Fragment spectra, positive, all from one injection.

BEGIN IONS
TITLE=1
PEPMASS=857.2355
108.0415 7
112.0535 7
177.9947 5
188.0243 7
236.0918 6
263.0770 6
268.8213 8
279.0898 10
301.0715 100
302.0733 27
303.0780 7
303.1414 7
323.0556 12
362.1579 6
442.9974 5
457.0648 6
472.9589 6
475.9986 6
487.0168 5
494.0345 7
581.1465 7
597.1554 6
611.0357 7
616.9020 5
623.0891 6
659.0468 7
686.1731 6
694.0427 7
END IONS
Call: Tentative composition C37H45O23+. RT 3.2 min.
Peaks:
611.0357 = C20H19O22+
581.1465 = C26H29O15+
442.9974 = C12H11O18+
323.0556 = C18H11O6+
303.1414 = C14H23O7+
301.0715 = C16H13O6+
263.0770 = C10H15O8+

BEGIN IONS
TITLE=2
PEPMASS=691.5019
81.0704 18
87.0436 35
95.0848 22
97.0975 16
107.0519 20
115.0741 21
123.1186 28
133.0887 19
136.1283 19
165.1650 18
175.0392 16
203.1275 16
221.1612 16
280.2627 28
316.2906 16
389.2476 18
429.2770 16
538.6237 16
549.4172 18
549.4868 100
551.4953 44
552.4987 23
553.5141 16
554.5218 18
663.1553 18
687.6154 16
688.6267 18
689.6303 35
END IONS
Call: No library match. No formula scored well. Fragments with one fitting formula: 165.1650 C12H21+, 87.0436 C4H7O2+, 81.0704 C6H9+. RT 10.3 min.

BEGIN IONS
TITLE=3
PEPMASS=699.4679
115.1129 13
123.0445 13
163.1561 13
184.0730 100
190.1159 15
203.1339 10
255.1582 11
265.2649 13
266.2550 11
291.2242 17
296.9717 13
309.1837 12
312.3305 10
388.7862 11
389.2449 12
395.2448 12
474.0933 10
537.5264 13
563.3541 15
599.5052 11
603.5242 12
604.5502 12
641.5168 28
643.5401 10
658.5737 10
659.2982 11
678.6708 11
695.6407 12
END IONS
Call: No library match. No formula scored well. Fragments with one fitting formula: 163.1561 C6H19N4O+, 115.1129 C7H15O+. RT 11.3 min.

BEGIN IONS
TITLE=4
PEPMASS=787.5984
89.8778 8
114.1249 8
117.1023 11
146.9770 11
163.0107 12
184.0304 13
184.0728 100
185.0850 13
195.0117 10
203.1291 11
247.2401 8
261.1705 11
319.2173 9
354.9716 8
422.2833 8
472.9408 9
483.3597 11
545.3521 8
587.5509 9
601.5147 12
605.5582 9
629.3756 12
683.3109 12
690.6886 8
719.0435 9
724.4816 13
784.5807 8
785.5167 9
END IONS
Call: Tentative composition C43H84N2O8P+. RT 12.3 min.
Peaks:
184.0728 = C5H15NO4P+
117.1023 = C5H13N2O+

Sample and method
Acquired on: maXis
Study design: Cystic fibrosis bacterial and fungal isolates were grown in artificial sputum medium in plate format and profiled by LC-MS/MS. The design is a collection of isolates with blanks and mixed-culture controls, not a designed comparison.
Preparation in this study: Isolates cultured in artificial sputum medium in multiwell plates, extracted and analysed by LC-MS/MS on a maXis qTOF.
This injection: run type: pooled QC
Title: CF Strains ASM Media
